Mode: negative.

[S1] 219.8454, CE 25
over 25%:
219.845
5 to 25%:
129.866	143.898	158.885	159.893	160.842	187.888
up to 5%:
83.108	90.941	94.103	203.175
Likely inorganic or metal-containing ion. (p = 0.80). Observed at 748 s.

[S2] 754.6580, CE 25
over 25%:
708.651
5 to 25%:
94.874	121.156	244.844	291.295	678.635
Tentative composition C45H88NO7-. (p = 0.81). Observed at 778 s.
Annotated peaks: 708.651 C44H86NO5- (CH2O2 lost)

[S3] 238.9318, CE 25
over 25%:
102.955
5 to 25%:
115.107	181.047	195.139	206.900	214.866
Likely inorganic or metal-containing ion. (p = 0.65). Observed at 770 s.

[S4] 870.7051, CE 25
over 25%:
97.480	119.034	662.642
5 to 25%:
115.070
Ion formula C50H96NO10-; adduct and structure open. This scan alone may not settle the call. Some main peaks are unassigned, so the spectrum may be mixed. Observed at 771 s.

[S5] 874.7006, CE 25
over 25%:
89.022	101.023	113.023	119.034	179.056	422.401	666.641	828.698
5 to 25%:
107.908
Ion formula C49H96NO11-; adduct and structure open. Observed at 749 s.

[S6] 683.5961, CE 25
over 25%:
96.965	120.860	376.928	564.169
Likely inorganic or metal-containing ion. (p = 0.65). Observed at 785 s.

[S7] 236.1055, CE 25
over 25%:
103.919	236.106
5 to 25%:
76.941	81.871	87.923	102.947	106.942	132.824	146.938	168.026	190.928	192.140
Likely inorganic or metal-containing ion. (p = 0.80) The spectrum may be mixed. Observed at 765 s.

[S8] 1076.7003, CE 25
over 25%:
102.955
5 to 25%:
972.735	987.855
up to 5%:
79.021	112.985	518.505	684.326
Tentative composition C55H104ClNNaO15-. Another ion of the same compound would help confirm this. Observed at 756 s.

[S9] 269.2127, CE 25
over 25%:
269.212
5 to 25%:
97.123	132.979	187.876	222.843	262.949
Ion formula C16H29O3-; adduct and structure open. This scan alone may not settle the call. Observed at 771 s.

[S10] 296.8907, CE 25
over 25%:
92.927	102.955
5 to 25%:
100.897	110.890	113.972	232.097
Likely inorganic or metal-containing ion. (p = 0.65). Observed at 765 s.

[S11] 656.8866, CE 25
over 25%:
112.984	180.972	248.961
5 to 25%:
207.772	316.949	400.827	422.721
Likely inorganic or metal-containing ion. (p = 0.80). Observed at 766 s.

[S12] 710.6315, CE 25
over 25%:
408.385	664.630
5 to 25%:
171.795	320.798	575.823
Tentative composition C43H84NO6-. Observed at 742 s.

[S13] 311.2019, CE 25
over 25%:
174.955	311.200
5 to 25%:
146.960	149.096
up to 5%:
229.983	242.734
Tentative composition C21H27O2-. The spectrum may be mixed. Observed at 786 s.

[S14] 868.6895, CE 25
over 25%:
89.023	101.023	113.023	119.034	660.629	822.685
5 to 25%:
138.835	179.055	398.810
Ion formula C50H94NO10-; adduct and structure open. Observed at 746 s.

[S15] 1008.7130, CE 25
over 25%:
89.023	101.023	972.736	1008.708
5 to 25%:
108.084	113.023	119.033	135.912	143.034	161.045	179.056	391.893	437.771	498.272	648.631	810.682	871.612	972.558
Likely formula C54H103NO13 ([M+Cl]-, ion C54H103ClNO13-). (p = 0.78). Observed at 756 s.
Annotated peaks: 143.034 C6H7O4-; 161.045 C6H9O5-; 179.056 C6H11O6-; 498.272 C25H40NO9-; 648.631 C42H82NO3-; 810.682 C48H92NO8- (C6H11ClO5 lost); 972.736 C54H102NO13- (HCl lost); 1008.708 precursor

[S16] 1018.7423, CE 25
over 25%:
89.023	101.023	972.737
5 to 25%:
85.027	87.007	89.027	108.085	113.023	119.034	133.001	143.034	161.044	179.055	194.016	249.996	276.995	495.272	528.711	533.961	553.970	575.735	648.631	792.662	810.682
Ion formula C55H104NO15-; adduct and structure open. Another ion of the same compound would help confirm this. Observed at 761 s.

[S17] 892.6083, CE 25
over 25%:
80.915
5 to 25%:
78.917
Tentative composition C50H87NO10P-. Some main peaks are unassigned, so the spectrum may be mixed. Observed at 784 s.

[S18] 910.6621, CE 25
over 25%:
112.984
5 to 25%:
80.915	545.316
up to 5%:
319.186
Tentative composition C49H93NNaO12-. Another ion of the same compound would help confirm this. Observed at 753 s.

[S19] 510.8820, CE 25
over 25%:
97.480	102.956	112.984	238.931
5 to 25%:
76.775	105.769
Likely inorganic or metal-containing ion. (p = 0.80). Observed at 776 s.

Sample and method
Species: Homo sapiens
Instrument: Thermo Q Exactive Orbitrap
This injection: a blank or control run
Study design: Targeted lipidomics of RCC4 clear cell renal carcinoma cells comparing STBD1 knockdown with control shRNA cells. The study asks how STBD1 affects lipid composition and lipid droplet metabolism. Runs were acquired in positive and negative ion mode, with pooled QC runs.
Material: renal cancer cells
Medium: DMEM with 10% fetal bovine serum
Method: negative ion mode
Extract: methanol-chloroform lipid extraction
Genotype: control shRNA (shNC)
Strain: RCC4
Data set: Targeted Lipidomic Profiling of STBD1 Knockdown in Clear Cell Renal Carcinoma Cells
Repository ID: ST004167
